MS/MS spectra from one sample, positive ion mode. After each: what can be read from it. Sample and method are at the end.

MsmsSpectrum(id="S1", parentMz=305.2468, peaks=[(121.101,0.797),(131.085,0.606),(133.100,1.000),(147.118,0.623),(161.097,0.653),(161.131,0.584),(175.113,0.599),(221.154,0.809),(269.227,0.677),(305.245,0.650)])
Ion formula C20H33O2+; adduct and structure open. RT = 10.9 min

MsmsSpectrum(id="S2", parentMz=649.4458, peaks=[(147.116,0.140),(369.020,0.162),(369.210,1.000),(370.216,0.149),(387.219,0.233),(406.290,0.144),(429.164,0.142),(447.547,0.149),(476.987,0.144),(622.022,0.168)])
By mass alone: 147.116 C11H15+. No formula scored well. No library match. RT = 11.2 min

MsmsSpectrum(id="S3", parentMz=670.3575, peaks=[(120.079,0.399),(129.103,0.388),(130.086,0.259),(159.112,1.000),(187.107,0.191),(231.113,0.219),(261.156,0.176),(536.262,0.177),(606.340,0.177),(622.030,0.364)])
Precursor loses CH2O2 + H2O to 606.340. By mass alone: 130.086 C6H12NO2+. No formula scored well. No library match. RT = 6.1 min

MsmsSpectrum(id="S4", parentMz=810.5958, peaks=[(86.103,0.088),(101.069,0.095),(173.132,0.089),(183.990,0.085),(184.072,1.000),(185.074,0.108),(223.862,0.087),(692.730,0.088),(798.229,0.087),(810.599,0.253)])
Ion C46H85NO8P+, likely [M+H]+ of C46H84NO8P; structure open. (p = 0.76). RT = 16.4 min.
Peak formulas, by exact mass: m/z 173.132 C13H17+; m/z 184.072 C5H15NO4P+; m/z 810.599 C46H85NO8P+ precursor

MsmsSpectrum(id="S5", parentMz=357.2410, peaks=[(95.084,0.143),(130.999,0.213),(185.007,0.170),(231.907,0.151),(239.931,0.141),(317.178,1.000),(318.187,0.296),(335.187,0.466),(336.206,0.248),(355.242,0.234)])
Tentative composition C23H33O3+. Some main peaks are unassigned, so the spectrum may be mixed. RT = 10.5 min

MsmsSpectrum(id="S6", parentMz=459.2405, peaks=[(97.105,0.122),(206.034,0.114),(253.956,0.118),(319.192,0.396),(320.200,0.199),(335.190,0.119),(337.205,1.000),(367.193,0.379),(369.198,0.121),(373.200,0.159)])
No formula scored well. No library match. RT = 10.9 min

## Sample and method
Organism: Mus musculus
Mass spectrometer: maXis
Preparation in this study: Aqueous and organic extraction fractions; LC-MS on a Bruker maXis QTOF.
Run details: extract: aqueous
Title: Mouse dataset
Tags: Mouse
